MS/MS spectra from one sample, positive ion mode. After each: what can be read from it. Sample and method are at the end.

MsmsSpectrum(Id=1, PrecursorMz=219.1745, Ce=32, PrecursorCharge="1+", mz=[116.9846,119.0862,121.1017,143.0000,158.9952,161.0109,161.1328,173.0113,173.0485,186.9995,191.0563,203.1433,205.0121,219.1751], intensity=[1,1,1,1,2,5,1,4,1,1,1,18,3,100], label=["","C9H11+ (C6H12O lost)","C9H13+ (C6H10O lost)","","","","C12H17+ (C3H6O lost)","","","","","C14H19O+ (CH4 lost)","","C15H23O+ (precursor)"])
ID: C15H23O+; most likely C15H22O as [M+H]+. No structure assigned. Eluted at 837 s.

MsmsSpectrum(Id=2, PrecursorMz=271.1456, Ce=32, PrecursorCharge="1+", mz=[57.0703,69.0700,84.9598,95.0493,95.0855,147.1160,159.0208,159.0509,169.1022,211.9378,215.0828,224.9547,238.9691,257.0307], intensity=[18,3,6,6,3,4,100,3,3,4,41,8,4,4], label=["C4H9+","","","","","","C6H8O3P+ (C8H16 lost)","","","","C10H16O3P+ (C4H8 lost)","","",""])
ID: C14H24O3P+; most likely C14H23O3P as [M+H]+. No structure assigned. Eluted at 837 s.
Structure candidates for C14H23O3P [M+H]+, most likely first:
- (2,4-ditert-butylphenyl) dihydrogen phosphite, CC(C)(C)c1ccc(OP(O)O)c(C(C)(C)C)c1 (36%)
- something else (64%)

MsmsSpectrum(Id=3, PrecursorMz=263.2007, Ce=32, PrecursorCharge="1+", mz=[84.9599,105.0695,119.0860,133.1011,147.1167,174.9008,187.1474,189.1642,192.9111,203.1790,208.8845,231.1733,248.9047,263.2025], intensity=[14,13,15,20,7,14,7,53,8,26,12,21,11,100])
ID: Losses from the precursor: C2H4O2 to 203.1790. Low-mass fragments fit 147.1167 C11H15+, 133.1011 C10H13+, 119.0860 C9H11+, 105.0695 C8H9+. No formula scored well. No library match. The spectrum may be mixed. Eluted at 837 s.

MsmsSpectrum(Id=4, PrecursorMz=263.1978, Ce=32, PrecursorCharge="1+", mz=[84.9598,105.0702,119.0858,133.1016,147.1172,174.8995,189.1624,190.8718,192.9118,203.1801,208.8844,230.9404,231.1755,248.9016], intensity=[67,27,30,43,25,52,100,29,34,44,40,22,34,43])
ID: Tentative composition C17H27O2+. The spectrum may be mixed. Eluted at 837 s.

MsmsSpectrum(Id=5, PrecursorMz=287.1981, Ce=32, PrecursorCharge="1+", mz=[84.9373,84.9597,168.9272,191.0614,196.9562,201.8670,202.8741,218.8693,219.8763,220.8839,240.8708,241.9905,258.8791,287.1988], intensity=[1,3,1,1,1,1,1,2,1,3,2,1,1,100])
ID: Likely inorganic or metal-containing ion. Eluted at 838 s.

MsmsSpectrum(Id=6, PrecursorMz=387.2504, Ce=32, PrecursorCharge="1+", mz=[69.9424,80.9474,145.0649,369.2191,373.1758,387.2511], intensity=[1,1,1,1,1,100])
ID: Tentative composition C22H36NaO4+. A better scan would help confirm this. Eluted at 839 s.

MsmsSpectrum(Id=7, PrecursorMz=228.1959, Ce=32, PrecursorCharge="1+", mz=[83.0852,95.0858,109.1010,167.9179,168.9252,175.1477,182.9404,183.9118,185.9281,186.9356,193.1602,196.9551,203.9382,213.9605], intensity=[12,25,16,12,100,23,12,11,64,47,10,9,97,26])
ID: Tentative composition C13H26NO2+. The call may need more than this one scan. Some main peaks are unassigned, so the spectrum may be mixed. The spectrum may be mixed. Eluted at 839 s.

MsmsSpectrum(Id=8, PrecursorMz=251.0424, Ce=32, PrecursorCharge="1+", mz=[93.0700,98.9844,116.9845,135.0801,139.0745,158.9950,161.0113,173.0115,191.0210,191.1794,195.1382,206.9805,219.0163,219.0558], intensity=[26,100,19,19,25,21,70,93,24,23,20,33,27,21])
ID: Likely metal adduct ion. The spectrum may be mixed. Eluted at 839 s.

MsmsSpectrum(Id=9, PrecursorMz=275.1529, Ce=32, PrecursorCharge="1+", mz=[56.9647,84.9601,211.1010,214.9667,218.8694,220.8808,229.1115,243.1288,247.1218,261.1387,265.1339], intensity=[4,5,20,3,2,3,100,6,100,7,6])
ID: Likely metal adduct ion. The spectrum may be mixed. Eluted at 840 s.

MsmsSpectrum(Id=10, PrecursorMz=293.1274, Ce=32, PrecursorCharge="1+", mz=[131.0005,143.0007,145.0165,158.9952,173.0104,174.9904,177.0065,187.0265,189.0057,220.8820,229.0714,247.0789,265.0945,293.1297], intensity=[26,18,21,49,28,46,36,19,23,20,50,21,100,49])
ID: Tentative composition C14H23NaO3P+. This ion alone may not settle the call. Some main peaks are unassigned, so the spectrum may be mixed. The spectrum may be mixed. Eluted at 840 s.

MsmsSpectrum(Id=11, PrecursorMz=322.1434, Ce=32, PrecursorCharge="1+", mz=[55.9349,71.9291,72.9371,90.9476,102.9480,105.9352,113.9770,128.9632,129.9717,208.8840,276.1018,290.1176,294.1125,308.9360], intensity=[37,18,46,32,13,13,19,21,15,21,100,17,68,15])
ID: Tentative composition C20H20NO3+. Some main peaks are unassigned, so the spectrum may be mixed. Eluted at 840 s.

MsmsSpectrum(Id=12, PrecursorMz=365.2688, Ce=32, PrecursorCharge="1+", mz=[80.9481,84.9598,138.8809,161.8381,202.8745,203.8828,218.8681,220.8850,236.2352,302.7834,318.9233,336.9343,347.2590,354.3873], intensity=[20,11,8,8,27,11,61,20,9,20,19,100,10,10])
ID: Composition C22H37O4+; not identified further. A better scan would help confirm this. Some main peaks are unassigned, so the spectrum may be mixed. The spectrum may be mixed. Eluted at 841 s.

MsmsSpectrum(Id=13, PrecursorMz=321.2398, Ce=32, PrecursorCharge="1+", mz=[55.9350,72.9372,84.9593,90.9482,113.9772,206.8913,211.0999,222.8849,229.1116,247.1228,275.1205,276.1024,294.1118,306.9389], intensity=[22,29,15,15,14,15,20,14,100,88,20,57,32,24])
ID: Composition C18H34NaO3+; not identified further. This ion alone may not settle the call. Some main peaks are unassigned, so the spectrum may be mixed. The spectrum may be mixed. Eluted at 841 s.

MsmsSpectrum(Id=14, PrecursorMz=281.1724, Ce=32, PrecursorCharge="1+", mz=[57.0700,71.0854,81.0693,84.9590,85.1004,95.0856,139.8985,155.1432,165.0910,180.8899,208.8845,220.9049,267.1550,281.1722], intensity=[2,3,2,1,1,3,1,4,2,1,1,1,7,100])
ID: Composition C14H26NaO4+; not identified further. This ion alone may not settle the call. Eluted at 841 s.

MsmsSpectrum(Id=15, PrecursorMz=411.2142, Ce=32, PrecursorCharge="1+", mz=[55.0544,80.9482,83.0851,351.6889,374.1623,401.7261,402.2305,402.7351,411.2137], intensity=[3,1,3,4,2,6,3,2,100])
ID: Composition C23H32NaO5+; not identified further. This ion alone may not settle the call. Eluted at 841 s.

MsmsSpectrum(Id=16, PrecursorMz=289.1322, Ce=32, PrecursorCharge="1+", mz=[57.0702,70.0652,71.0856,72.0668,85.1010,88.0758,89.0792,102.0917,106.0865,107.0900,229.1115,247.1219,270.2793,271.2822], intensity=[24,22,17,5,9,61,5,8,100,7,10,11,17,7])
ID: Low-mass fragments fit 106.0865 C4H12NO2+, 102.0917 C5H12NO+, 88.0758 C4H10NO+, 85.1010 C6H13+, 71.0856 C5H11+, 70.0652 C4H8N+, 57.0702 C4H9+. Often a marker: 70.0652 (proline immonium); isomers are possible. Candidate ion formulas, none certain: C11H21N4O3S+ 0.11. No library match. The spectrum may be mixed. Eluted at 842 s.

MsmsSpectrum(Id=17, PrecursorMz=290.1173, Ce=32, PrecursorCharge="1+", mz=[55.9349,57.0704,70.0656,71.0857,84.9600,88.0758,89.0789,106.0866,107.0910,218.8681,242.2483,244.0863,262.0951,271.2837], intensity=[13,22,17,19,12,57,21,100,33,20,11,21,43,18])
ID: Low-mass fragments fit 106.0866 C4H12NO2+, 88.0758 C4H10NO+, 71.0857 C5H11+, 70.0656 C4H8N+, 57.0704 C4H9+. Often a marker: 70.0656 (proline immonium); isomers are possible. No formula scored well. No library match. Eluted at 842 s.

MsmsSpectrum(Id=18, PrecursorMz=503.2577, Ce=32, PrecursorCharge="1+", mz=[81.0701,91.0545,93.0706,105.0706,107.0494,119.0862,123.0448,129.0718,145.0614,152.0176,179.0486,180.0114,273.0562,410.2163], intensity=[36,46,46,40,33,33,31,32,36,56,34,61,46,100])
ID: Low-mass fragments fit 145.0614 C5H9N2O3+, 119.0862 C9H11+, 107.0494 C7H7O+, 105.0706 C8H9+, 91.0545 C7H7+, 81.0701 C6H9+. Often a marker: 91.0545 (benzyl or tropylium); isomers are possible. No formula scored well. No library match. Eluted at 842 s.

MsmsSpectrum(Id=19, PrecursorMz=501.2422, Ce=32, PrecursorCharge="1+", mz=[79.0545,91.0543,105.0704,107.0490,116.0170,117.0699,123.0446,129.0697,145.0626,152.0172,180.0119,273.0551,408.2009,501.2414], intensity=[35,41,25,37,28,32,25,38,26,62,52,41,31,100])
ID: Low-mass fragments fit 129.0697 C10H9+, 123.0446 C7H7O2+, 117.0699 C9H9+, 107.0490 C7H7O+, 105.0704 C8H9+, 91.0543 C7H7+, 79.0545 C6H7+. Often a marker: 91.0543 (benzyl or tropylium); isomers are possible. No formula scored well. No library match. Eluted at 843 s.

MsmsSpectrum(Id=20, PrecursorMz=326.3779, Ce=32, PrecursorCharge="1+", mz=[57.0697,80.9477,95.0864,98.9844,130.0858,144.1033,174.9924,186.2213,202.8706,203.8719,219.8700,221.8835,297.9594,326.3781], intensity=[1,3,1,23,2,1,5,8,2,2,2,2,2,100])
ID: Composition C22H48N+; not identified further. The spectrum may be mixed. Eluted at 843 s.

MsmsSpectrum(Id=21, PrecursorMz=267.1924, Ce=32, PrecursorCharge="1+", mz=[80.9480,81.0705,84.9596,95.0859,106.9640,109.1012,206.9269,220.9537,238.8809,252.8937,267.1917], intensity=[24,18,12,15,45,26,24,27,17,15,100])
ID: Likely inorganic or metal-containing ion. The spectrum may be mixed. Eluted at 844 s.

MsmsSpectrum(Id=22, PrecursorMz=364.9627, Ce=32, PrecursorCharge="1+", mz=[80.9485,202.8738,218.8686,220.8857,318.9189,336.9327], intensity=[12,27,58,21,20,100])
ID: Likely inorganic or metal-containing ion. Eluted at 844 s.

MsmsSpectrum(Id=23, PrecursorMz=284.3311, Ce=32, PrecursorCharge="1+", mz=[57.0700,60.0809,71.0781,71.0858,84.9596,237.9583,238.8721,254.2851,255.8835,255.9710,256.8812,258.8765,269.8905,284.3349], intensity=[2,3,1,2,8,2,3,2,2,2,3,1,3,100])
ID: Low-mass fragments fit 71.0858 C5H11+, 60.0809 C3H10N+, 57.0700 C4H9+. No formula scored well. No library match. The spectrum may be mixed. Eluted at 845 s.

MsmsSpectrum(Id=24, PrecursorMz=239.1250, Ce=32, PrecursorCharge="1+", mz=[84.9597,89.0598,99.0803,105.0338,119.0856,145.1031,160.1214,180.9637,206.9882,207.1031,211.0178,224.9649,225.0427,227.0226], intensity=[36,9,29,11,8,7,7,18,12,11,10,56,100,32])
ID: Likely metal adduct ion. The spectrum may be mixed. Eluted at 845 s.

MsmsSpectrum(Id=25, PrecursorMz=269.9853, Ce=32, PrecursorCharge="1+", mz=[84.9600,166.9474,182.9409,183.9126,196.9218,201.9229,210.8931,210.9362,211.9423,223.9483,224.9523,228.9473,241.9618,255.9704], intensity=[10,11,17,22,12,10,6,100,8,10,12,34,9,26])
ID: Likely inorganic or metal-containing ion. Eluted at 847 s.

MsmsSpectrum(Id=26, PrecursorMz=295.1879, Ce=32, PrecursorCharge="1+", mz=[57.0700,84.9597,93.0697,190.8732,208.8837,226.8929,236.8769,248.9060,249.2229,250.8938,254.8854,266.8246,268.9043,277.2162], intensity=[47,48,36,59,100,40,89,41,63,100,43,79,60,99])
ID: Likely inorganic or metal-containing ion. The spectrum may be mixed. Eluted at 847 s.

MsmsSpectrum(Id=27, PrecursorMz=337.2348, Ce=32, PrecursorCharge="1+", mz=[190.8732,195.0994,202.8732,208.8839,218.8671,220.8838,258.8625,290.9589,301.2171,308.9673,319.2232,322.9089,337.2350], intensity=[1,10,2,1,3,1,1,1,1,1,1,1,100], label=["","C9H16NaO3+ (C9H18O lost)","","","","","","","","","","","C18H34NaO4+ (precursor)"])
ID: C18H34NaO4+; most likely C18H34O4 as [M+Na]+. No structure assigned. This ion alone may not settle the call. Eluted at 848 s.

MsmsSpectrum(Id=28, PrecursorMz=372.2204, Ce=32, PrecursorCharge="1+", mz=[86.0061,93.0698,116.0703,121.1011,131.0170,132.0114,191.1789,192.0333,223.1528,266.1951,308.2035,312.1986,326.2154,372.2206], intensity=[7,4,4,3,4,39,4,5,4,12,6,42,24,100], label=["C3H4NS+","C7H9+","C5H10NO2+","C9H13+","C5H7O2S+","C4H6NO2S+","C14H23+ (C5H11NO4S lost)","C6H10NO4S+ (C13H24 lost)","","","","C17H30NO2S+ (C2H4O2 lost)","C18H32NO2S+ (CH2O2 lost)","C19H34NO4S+ (precursor)"])
ID: Tentative composition C19H34NO4S+. Eluted at 848 s.

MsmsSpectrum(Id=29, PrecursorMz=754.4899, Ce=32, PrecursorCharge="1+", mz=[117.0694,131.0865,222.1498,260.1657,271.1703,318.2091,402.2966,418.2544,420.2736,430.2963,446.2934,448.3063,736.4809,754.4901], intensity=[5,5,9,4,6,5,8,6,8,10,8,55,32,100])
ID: Losses from the precursor: H2O to 736.4809. No formula scored well. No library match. Eluted at 848 s.

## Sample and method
Organism or sample type: Homo sapiens
Instrument: Thermo Q Exactive HF-X Orbitrap
Sample metadata: birth outcome: Live birth; clinical group: low semen quality; material: seminal plasma; chromatography: Reversed phase; Acquity UPLC HSS T3 C18 (100 x 2.1mm, 1.8um); seminal quality: LSQ
Dataset: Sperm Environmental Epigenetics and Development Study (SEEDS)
